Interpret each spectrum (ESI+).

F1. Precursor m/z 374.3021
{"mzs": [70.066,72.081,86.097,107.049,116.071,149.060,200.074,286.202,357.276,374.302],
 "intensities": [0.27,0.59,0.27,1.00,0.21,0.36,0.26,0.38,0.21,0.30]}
Tentative composition C19H40N3O4+. Estimated probability 0.70. RT = 2.1 min.
Assigned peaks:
- 70.066: C4H8N+
- 72.081: C4H10N+
- 86.097: C5H12N+
- 107.049: C7H7O+
- 116.071: C5H10NO2+
- 149.060: C9H9O2+
- 286.202: C15H28NO4+
- 357.276: C19H37N2O4+
- 374.302: C19H40N3O4+ (precursor)

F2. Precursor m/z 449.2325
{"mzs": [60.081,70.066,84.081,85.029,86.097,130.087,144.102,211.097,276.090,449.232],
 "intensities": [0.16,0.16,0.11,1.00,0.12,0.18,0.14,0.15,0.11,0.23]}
Fragments with one fitting formula: 144.102 C7H14NO2+, 130.087 C6H12NO2+, 86.097 C5H12N+, 85.029 C4H5O2+, 84.081 C5H10N+, 70.066 C4H8N+, 60.081 C3H10N+. Commonly read as 85.029 (the acylcarnitine marker), 70.066 (proline immonium), though other structures fit. Formula candidates: C20H37N2O7S+, score 0.29. RT = 2.0 min

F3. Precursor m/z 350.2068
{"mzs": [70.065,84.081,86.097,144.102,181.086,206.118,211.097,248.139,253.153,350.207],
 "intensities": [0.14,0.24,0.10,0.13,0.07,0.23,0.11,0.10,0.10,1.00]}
Tentative composition C16H29N3NaO4+. A better scan would help confirm this. Estimated probability 0.68. RT = 2.0 min.
Assigned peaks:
- 70.065: C4H8N+
- 84.081: C5H10N+
- 86.097: C5H12N+
- 144.102: C7H14NO2+
- 181.086: C10H13O3+
- 206.118: C12H16NO2+
- 211.097: C11H15O4+
- 248.139: C13H18N3O2+
- 253.153: C11H22N2NaO3+
- 350.207: C16H29N3NaO4+ (precursor)

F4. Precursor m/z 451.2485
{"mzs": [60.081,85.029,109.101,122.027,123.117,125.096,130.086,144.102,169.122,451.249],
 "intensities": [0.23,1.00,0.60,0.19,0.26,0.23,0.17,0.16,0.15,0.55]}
Fragments with one fitting formula: 169.122 C10H17O2+, 144.102 C7H14NO2+, 130.086 C6H12NO2+, 125.096 C8H13O+, 123.117 C9H15+, 109.101 C8H13+, 85.029 C4H5O2+, 60.081 C3H10N+. Commonly read as 85.029 (the acylcarnitine marker), though other structures fit. RT = 2.0 min

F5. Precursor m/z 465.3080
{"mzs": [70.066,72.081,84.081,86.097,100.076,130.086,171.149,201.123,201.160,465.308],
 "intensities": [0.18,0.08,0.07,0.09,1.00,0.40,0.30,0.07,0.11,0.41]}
C24H41N4O5+; most likely C24H40N4O5 as [M+H]+. No structure assigned. Estimated probability 0.75. RT = 2.0 min.
Assigned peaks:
- 70.066: C4H8N+
- 72.081: C4H10N+
- 84.081: C5H10N+
- 86.097: C5H12N+
- 100.076: C5H10NO+
- 130.086: C6H12NO2+
- 171.149: C9H19N2O+
- 201.123: C9H17N2O3+
- 201.160: C10H21N2O2+
- 465.308: C24H41N4O5+ (precursor)
Ranked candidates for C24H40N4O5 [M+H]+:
- CC(=O)NCCCNCCCCN(CCCNC(=O)C(C)O)C(=O)CCc1ccc(O)cc1 (in silico): 0.11
- not listed: 0.89

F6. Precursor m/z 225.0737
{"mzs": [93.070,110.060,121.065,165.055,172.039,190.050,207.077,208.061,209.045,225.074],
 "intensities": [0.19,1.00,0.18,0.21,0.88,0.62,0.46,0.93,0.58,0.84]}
Ion formula C9H14NaO5+; adduct and structure open. Another ion of the same compound would help confirm this. Some main peaks are unassigned, so the spectrum may be mixed. RT = 1.9 min

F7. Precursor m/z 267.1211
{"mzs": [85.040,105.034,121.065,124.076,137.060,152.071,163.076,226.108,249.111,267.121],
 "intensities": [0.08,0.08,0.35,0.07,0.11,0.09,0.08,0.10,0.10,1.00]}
Mass differences fit H2O to 249.111. Fragments with one fitting formula: 137.060 C8H9O2+, 124.076 C7H10NO+, 121.065 C8H9O+, 85.040 C3H5N2O+. RT = 2.1 min

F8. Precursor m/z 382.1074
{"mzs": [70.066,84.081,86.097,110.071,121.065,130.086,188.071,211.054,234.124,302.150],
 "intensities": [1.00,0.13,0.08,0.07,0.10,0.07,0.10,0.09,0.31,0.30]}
Tentative composition C16H20N3O6S+. Class: Carboxylic acids and derivatives. Estimated probability 0.72. RT = 1.9 min.
Assigned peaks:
- 70.066: C4H8N+
- 84.081: C5H10N+
- 86.097: C5H12N+
- 110.071: C5H8N3+
- 121.065: C8H9O+
- 130.086: C6H12NO2+
- 188.071: C11H10NO2+
- 211.054: C9H11N2O2S+
- 234.124: C12H16N3O2+
- 302.150: C16H20N3O3+
Ranked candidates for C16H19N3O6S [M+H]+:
- O=C(O)C(Cc1cn(S(=O)(=O)O)c2ccccc12)NC(=O)C1CCCN1 (in silico): 0.13
- not listed: 0.87

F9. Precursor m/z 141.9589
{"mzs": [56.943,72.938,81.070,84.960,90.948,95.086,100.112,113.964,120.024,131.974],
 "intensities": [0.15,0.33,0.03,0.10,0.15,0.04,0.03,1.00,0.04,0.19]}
Likely inorganic or metal-containing ion. Estimated probability 0.80. RT = 2.0 min

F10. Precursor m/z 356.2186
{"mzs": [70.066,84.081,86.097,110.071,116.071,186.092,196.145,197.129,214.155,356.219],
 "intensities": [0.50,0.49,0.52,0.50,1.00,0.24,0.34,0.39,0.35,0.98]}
Ion formula C17H30N3O5+; adduct and structure open. A better scan would help confirm this. Estimated probability 0.96. RT = 2.0 min.
Assigned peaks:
- 70.066: C4H8N+
- 84.081: C5H10N+
- 86.097: C5H12N+
- 110.071: C5H8N3+
- 116.071: C5H10NO2+
- 186.092: C12H12NO+
- 196.145: C10H18N3O+
- 197.129: C10H17N2O2+
- 214.155: C10H20N3O2+
- 356.219: C17H30N3O5+ (precursor)

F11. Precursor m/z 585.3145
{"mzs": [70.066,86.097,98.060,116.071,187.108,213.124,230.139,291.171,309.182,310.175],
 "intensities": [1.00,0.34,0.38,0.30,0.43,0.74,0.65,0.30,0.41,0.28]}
C27H45N4O10+; most likely C27H44N4O10 as [M+H]+. No structure assigned. A better scan would help confirm this. Estimated probability 0.86. RT = 2.0 min.
Assigned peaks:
- 70.066: C4H8N+
- 86.097: C5H12N+
- 98.060: C5H8NO+
- 116.071: C5H10NO2+
- 187.108: C8H15N2O3+
- 213.124: C10H17N2O3+
- 230.139: C11H20NO4+
- 291.171: C16H23N2O3+
- 309.182: C16H25N2O4+
Ranked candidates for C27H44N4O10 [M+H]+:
- CC(C)CC(NCC(=O)C(O)C(O)C(O)CO)C(=O)N1CCCC1C(=O)N1CCCC1C(=O)N1CCCC1C(=O)O (in silico): 0.10
- CCC(C)C(NCC(=O)C(O)C(O)C(O)CO)C(=O)N1CCCC1C(=O)N1CCCC1C(=O)N1CCCC1C(=O)O (in silico): 0.04
- not listed: 0.86

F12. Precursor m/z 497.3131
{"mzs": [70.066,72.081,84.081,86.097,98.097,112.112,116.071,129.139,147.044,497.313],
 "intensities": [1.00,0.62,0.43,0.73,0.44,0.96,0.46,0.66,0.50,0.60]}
C28H41N4O4+; most likely C28H40N4O4 as [M+H]+. No structure assigned. A better scan would help confirm this. Estimated probability 0.86. RT = 2.1 min.
Assigned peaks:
- 70.066: C4H8N+
- 72.081: C4H10N+
- 84.081: C5H10N+
- 86.097: C5H12N+
- 98.097: C6H12N+
- 112.112: C7H14N+
- 116.071: C5H10NO2+
- 129.139: C7H17N2+
- 147.044: C9H7O2+
- 497.313: C28H41N4O4+ (precursor)
Ranked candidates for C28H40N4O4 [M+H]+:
- O=C1CC(c2ccc(O)cc2)NCCCNCCCCN(C(=O)CCc2ccc(O)cc2)CCCN1 (in silico): 0.16
- not listed: 0.84

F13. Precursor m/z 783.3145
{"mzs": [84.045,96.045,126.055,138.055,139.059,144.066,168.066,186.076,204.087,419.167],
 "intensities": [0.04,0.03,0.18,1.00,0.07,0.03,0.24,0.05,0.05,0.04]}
Fragments with one fitting formula: 168.066 C8H10NO3+, 138.055 C7H8NO2+, 126.055 C6H8NO2+. RT = 2.0 min

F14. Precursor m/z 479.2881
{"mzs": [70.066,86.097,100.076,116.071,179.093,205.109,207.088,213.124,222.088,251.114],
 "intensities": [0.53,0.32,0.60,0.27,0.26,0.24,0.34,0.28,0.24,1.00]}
Fragments with one fitting formula: 116.071 C5H10NO2+, 100.076 C5H10NO+, 86.097 C5H12N+, 70.066 C4H8N+. Commonly read as 86.097 (leucine or isoleucine immonium), 70.066 (proline immonium), though other structures fit. RT = 2.1 min

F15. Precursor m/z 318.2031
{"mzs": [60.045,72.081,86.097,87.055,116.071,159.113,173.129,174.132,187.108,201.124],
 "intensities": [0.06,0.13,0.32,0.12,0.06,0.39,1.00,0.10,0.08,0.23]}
[M+H]+ of C14H27N3O5; a weak lead is Ser-Val-Leu, CC(C)CC(NC(=O)C(NC(=O)C(N)CO)C(C)C)C(=O)O or something close to it. Estimated probability 0.51. RT = 2.0 min.
Assigned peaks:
- 60.045: C2H6NO+
- 72.081: C4H10N+
- 86.097: C5H12N+
- 87.055: C3H7N2O+
- 116.071: C5H10NO2+
- 159.113: C7H15N2O2+
- 173.129: C8H17N2O2+
- 187.108: C8H15N2O3+
- 201.124: C9H17N2O3+
Ranked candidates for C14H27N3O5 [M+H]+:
- Ser-Val-Ile, CCC(C)C(NC(=O)C(NC(=O)C(N)CO)C(C)C)C(=O)O: 0.20
- Ser-Val-Leu, CC(C)CC(NC(=O)C(NC(=O)C(N)CO)C(C)C)C(=O)O: 0.15
- Ser-Leu-Val, CC(C)CC(NC(=O)C(N)CO)C(=O)NC(C(=O)O)C(C)C: 0.07
- not listed: 0.58

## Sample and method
Source: Mus musculus
Instrument: Q Exactive
Preparation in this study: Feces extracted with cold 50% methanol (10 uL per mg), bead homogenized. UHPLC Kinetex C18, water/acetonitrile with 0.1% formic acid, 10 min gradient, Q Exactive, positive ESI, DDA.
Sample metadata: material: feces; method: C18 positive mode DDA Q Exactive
Study: Maternal Infant Mouse Antibiotics
Tags: antibiotics, milk
MassIVE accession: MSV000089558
